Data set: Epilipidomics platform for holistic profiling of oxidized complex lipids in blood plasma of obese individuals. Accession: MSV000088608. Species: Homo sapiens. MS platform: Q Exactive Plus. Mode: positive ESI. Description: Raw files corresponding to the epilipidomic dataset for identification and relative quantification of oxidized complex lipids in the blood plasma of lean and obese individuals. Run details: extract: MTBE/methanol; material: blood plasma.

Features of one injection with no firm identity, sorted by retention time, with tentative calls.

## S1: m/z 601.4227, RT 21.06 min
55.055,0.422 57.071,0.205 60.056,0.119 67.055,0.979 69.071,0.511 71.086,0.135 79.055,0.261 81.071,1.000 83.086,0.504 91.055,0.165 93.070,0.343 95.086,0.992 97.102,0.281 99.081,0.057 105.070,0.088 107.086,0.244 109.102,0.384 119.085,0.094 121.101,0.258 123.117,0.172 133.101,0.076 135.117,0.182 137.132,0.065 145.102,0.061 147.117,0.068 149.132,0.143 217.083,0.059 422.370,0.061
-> By mass alone: 145.102 C11H13+, 135.117 C10H15+, 109.102 C8H13+, 107.086 C8H11+, 105.070 C8H9+, 99.081 C6H11O+, 97.102 C7H13+, 95.086 C7H11+, 93.070 C7H9+, 91.055 C7H7+, 83.086 C6H11+, 81.071 C6H9+, 79.055 C6H7+, 71.086 C5H11+. Possible markers: 91.055 (benzyl or tropylium).

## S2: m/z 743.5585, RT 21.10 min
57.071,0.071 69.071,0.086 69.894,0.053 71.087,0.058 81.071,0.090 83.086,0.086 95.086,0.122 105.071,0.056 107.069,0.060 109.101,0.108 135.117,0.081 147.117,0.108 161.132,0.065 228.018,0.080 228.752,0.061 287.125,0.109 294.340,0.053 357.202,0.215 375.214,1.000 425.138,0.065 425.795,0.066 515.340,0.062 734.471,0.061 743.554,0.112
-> By mass alone: 135.117 C10H15+, 109.101 C8H13+, 105.071 C8H9+, 95.086 C7H11+, 83.086 C6H11+, 81.071 C6H9+.

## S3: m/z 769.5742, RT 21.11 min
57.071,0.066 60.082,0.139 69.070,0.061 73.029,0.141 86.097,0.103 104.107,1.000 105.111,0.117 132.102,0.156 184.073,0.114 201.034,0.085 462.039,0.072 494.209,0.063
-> By mass alone: 104.107 C5H14NO+, 86.097 C5H12N+, 73.029 C3H5O2+, 69.070 C5H9+. Possible markers: 104.107 (choline).

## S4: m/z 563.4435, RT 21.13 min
57.071,0.047 [C4H9+] 69.071,0.053 [C5H9+] 81.071,0.080 [C6H9+] 83.086,0.050 [C6H11+] 95.086,0.076 [C7H11+] 109.102,0.046 [C8H13+] 133.101,0.041 [C10H13+] 135.117,0.049 [C10H15+] 147.117,0.073 [C11H15+] 161.133,0.049 [C12H17+] 195.099,1.000 [C9H16NaO3+] 563.444,0.158 [C36H60NaO3+ precursor]
-> Ion formula probably C36H60NaO3+. Likely class: Steroids and steroid derivatives. Estimated probability 0.61.
Ranked candidates for C36H60O3 [M+Na]+: CC(C)CCCC(C)C1CCC2C3CC=C4CC(OC(=O)CCCCCCCC=O)CCC4(C)C3CCC12C, p=0.34; CC(=O)CCCCCCC(=O)OC1CCC2(C)C(=CCC3C2CCC2(C)C(C(C)CCCC(C)C)CCC32)C1, p=0.07; other, p=0.59

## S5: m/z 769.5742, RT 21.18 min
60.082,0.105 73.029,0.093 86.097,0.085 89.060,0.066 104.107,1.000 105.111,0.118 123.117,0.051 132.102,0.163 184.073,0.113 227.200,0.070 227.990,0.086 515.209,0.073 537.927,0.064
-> By mass alone: 123.117 C9H15+, 104.107 C5H14NO+, 89.060 C4H9O2+, 86.097 C5H12N+. Possible markers: 104.107 (choline).

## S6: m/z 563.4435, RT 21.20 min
57.071,0.113 [C4H9+] 69.071,0.135 [C5H9+] 81.071,0.062 [C6H9+] 83.086,0.083 [C6H11+] 95.086,0.178 [C7H11+] 195.099,1.000 [C9H16NaO3+] 204.028,0.061 277.190,0.070 338.380,0.067 563.444,0.159 [C36H60NaO3+ precursor]
-> C36H60NaO3+; most likely C36H60O3 as [M+Na]+. No structure assigned. Estimated probability 0.79.
Ranked candidates for C36H60O3 [M+Na]+: CC(=O)CCCCCCC(=O)OC1CCC2(C)C(=CCC3C2CCC2(C)C(C(C)CCCC(C)C)CCC32)C1, p=0.17; CC(C)CCCC(C)C1CCC2C3CC=C4CC(OC(=O)CCCCCCCC=O)CCC4(C)C3CCC12C, p=0.16; CC(C)CCCC(C)C1CCC2C3CC=C4CC(OC(=O)CCC(=O)CC(C)(C)C)CCC4(C)C3CCC12C, p=0.03; other, p=0.64

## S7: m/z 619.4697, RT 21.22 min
57.071,0.774 [C4H9+] 67.055,0.445 [C5H7+] 69.071,0.296 [C5H9+] 81.070,0.351 [C6H9+] 85.101,0.429 [C6H13+] 95.086,1.000 [C7H11+] 361.763,0.312 411.347,0.544 498.173,0.337
-> Ion formula probably C41H63O4+. A better scan would help confirm this. Estimated probability 0.51.

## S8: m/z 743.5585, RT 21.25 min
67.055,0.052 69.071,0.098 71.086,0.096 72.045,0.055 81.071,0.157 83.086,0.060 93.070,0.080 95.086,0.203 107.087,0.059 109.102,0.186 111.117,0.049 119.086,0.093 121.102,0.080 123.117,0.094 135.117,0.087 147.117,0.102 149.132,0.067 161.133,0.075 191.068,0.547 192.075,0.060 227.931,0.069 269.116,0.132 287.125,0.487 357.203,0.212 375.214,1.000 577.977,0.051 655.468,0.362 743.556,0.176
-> Ion formula probably C47H76NaO5+.

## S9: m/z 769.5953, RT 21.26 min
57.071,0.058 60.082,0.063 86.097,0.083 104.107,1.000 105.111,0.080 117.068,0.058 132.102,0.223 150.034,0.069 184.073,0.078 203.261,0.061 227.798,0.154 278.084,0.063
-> By mass alone: 104.107 C5H14NO+, 86.097 C5H12N+. Possible markers: 104.107 (choline).

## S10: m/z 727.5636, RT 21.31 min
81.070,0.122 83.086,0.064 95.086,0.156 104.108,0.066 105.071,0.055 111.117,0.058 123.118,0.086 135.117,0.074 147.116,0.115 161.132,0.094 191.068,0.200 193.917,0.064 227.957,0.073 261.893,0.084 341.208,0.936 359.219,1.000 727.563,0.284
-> By mass alone: 123.118 C9H15+, 111.117 C8H15+, 105.071 C8H9+, 104.108 C5H14NO+, 95.086 C7H11+, 81.070 C6H9+.

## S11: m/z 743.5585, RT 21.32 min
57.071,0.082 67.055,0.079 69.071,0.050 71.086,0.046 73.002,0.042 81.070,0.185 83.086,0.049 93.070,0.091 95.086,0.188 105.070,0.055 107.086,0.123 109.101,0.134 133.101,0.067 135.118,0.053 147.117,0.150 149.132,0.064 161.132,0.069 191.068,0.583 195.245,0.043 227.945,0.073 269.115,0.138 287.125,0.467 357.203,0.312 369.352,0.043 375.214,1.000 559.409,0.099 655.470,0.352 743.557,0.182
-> Ion formula probably C47H76NaO5+.

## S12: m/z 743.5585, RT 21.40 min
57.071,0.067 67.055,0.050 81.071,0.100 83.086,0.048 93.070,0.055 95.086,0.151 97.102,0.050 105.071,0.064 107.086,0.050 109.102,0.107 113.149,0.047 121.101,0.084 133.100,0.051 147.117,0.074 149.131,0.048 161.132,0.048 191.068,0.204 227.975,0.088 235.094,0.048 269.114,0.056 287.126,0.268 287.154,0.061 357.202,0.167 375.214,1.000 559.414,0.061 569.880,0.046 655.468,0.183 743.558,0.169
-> Ion formula probably C47H76NaO5+.

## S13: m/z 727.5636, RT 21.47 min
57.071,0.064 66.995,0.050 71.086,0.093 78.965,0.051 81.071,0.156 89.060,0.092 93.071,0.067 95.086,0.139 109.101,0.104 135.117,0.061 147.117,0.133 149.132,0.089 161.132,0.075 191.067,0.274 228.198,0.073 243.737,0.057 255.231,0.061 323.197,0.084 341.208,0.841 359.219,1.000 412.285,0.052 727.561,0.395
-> By mass alone: 147.117 C11H15+, 95.086 C7H11+, 93.071 C7H9+, 89.060 C4H9O2+, 81.071 C6H9+.

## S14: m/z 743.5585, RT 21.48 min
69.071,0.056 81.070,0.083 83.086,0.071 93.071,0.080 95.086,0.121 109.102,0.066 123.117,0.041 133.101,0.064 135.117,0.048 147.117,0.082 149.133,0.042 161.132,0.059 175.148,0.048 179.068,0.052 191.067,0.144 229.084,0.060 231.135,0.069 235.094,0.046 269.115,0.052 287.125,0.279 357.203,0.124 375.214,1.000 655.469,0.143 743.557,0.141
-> Ion formula probably C47H76NaO5+.

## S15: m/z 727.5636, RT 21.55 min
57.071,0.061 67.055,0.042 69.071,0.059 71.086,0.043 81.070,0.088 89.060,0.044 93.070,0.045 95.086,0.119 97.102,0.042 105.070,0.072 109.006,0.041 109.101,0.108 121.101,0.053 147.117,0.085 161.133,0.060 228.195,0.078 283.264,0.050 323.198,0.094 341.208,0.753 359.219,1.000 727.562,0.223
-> Ion formula probably C47H76NaO4+.
